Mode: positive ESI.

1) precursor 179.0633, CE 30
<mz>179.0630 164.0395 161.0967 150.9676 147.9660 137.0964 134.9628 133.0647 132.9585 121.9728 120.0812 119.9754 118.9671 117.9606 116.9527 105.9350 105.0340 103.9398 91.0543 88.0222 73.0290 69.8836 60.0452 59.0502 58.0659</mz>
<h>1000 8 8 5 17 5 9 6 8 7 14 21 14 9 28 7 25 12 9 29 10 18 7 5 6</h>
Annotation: Likely inorganic or metal-containing ion. This scan alone may not settle the call. Estimated probability 0.78. tR 6.2 min.

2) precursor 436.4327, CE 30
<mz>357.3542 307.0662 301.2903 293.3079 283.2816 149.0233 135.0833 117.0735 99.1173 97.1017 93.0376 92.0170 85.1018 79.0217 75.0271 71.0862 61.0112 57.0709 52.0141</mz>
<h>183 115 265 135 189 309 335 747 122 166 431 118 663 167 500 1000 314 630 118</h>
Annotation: By mass alone: 99.1173 C7H15+, 97.1017 C7H13+, 85.1018 C6H13+, 71.0862 C5H11+. tR 6.2 min.

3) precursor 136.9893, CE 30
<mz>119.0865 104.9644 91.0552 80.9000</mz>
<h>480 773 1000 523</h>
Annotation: Reads as iron adduct ion (FeC2H9O3+). This scan alone may not settle the call. Estimated probability 0.95. tR 6.2 min.

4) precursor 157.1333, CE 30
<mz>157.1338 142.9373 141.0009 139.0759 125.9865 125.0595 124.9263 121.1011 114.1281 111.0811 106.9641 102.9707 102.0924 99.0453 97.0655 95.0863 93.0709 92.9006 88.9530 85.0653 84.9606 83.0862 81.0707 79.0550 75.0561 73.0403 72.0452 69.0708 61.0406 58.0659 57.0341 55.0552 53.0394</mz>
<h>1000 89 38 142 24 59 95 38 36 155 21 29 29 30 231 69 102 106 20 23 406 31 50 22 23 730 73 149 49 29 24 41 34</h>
<annotation>"C8H17N2O+ (precursor)" "" "" "" "" "" "" "" "C7H16N+" "C7H11O+" "" "" "C5H12NO+" "" "C6H9O+" "C7H11+" "C7H9+" "" "" "" "" "C6H11+" "C6H9+" "" "" "C2H5N2O+" "C3H6NO+" "C5H9+" "" "C3H8N+" "" "C4H7+" "C4H5+"</annotation>
Annotation: C8H17N2O+; most likely C8H16N2O as [M+H]+. No structure assigned. Estimated probability 0.79. tR 6.2 min.

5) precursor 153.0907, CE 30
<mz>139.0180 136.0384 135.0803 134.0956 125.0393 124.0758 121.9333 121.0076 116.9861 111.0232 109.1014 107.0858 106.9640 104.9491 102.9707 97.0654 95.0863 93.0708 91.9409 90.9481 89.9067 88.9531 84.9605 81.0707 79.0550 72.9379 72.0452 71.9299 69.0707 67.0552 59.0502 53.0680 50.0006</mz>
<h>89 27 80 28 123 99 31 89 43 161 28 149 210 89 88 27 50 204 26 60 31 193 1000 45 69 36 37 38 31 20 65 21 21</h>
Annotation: C9H13O2+; most likely C9H12O2 as [M+H]+. No structure assigned. Some main peaks are unassigned, so the spectrum may be mixed. tR 6.2 min.

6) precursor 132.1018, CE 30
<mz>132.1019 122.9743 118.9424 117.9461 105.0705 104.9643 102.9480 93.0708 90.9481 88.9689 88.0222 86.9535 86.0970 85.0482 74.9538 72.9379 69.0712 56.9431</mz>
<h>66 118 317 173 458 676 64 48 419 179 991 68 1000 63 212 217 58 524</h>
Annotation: Composition C6H14NO2+; not identified further. Some main peaks are unassigned, so the spectrum may be mixed. tR 6.2 min.

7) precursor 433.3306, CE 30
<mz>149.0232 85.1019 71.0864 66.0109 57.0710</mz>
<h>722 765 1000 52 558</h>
<annotation>"C8H5O3+" "C6H13+" "C5H11+" "" "C4H9+"</annotation>
Annotation: C27H45O4+; most likely C27H44O4 as [M+H]+. No structure assigned. Class: Benzene and substituted derivatives. Estimated probability 0.92. tR 6.3 min.
Structure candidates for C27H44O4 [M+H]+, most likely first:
  14% CC(C)CCCCCCCOC(=O)c1ccccc1C(=O)OCCCCCCC(C)C
  9% 2-O-decyl 1-O-nonyl benzene-1,2-dicarboxylate, CCCCCCCCCCOC(=O)c1ccccc1C(=O)OCCCCCCCCC
  77% not listed

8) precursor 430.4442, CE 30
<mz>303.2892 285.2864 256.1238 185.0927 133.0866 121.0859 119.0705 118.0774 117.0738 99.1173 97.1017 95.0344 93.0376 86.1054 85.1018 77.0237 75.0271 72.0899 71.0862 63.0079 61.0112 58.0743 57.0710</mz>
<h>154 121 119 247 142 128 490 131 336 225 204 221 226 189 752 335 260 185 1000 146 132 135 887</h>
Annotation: By mass alone: 133.0866 C6H13O3+, 121.0859 C5H13O3+, 119.0705 C5H11O3+, 99.1173 C7H15+, 97.1017 C7H13+, 85.1018 C6H13+, 77.0237 C2H5O3+, 71.0862 C5H11+. tR 6.3 min.

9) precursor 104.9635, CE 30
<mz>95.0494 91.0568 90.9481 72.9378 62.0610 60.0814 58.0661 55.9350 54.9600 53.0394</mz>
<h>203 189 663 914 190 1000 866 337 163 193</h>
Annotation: Reads as iron adduct ion (FeCH5O2+). Estimated probability 0.97. tR 6.3 min.

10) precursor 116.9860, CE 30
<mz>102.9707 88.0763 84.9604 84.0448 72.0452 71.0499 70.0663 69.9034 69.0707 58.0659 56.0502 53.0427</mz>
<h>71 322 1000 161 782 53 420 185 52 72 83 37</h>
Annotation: Mass differences fit CH4O to 84.9604. tR 6.3 min.

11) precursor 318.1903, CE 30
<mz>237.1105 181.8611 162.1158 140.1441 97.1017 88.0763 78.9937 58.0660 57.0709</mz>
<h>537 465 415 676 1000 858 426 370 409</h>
<annotation>"" "" "" "C9H18N+" "C7H13+" "C4H10NO+" "" "C3H8N+" "C4H9+"</annotation>
Annotation: Best ion formula, uncertain: C15H28NO6+. Estimated probability 0.51. tR 6.3 min.
Structure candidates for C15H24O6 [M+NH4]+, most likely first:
  15% bis(oxiran-2-ylmethyl) 2,4,4-trimethylhexanedioate, CC(CC(C)(C)CC(=O)OCC1CO1)C(=O)OCC1CO1
  85% not listed

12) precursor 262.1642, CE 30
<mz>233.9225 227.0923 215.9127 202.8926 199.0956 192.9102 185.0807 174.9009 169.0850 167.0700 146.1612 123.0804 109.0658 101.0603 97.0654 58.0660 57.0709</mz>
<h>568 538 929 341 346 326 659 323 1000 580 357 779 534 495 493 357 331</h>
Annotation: Composition C12H24NO5+; not identified further. This scan alone may not settle the call. tR 6.3 min.

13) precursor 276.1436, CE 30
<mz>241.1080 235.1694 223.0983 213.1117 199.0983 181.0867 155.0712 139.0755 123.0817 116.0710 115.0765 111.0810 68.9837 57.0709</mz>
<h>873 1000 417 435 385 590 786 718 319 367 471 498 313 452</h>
<annotation>"C12H17O5+" "" "" "" "" "C10H13O3+" "C8H11O3+" "C8H11O2+" "C8H11O+" "" "C6H11O2+" "C7H11O+" "" "C4H9+"</annotation>
Annotation: Best ion formula, uncertain: C12H22NO6+. Estimated probability 0.78. tR 6.3 min.

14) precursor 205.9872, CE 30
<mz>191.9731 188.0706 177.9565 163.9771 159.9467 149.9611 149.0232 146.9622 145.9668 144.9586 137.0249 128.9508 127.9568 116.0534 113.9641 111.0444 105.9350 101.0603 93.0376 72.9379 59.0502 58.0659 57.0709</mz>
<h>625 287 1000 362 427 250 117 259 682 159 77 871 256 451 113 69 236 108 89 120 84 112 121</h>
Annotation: Likely inorganic or metal-containing ion. Estimated probability 0.80. tR 6.3 min.

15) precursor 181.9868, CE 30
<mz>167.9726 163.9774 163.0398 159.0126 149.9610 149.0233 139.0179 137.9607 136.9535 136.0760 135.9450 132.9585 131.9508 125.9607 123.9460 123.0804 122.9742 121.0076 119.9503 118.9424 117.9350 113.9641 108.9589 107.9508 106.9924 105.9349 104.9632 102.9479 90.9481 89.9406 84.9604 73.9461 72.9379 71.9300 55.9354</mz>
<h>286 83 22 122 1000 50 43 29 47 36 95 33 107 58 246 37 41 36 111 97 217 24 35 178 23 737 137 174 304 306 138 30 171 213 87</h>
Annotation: Likely inorganic or metal-containing ion. Estimated probability 0.80. tR 6.3 min.

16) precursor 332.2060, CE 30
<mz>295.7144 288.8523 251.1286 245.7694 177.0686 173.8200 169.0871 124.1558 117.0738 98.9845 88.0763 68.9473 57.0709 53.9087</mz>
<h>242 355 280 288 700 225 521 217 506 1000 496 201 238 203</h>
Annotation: By mass alone: 169.0871 C9H13O3+, 88.0763 C4H10NO+. tR 6.3 min.

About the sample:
Species: Homo sapiens
Acquired on: Agilent 6545 QTOF
Extract: 80% methanol
Strain: MDA-MB-231
Genotype: KDM2B knockdown (shKDM2B)
Material: breast cancer cells
Run details: chromatography: Reversed phase; Agilent InfityLab Poroshell 120 SB-C18 (100 x 2.1mm, 2.7um)
Data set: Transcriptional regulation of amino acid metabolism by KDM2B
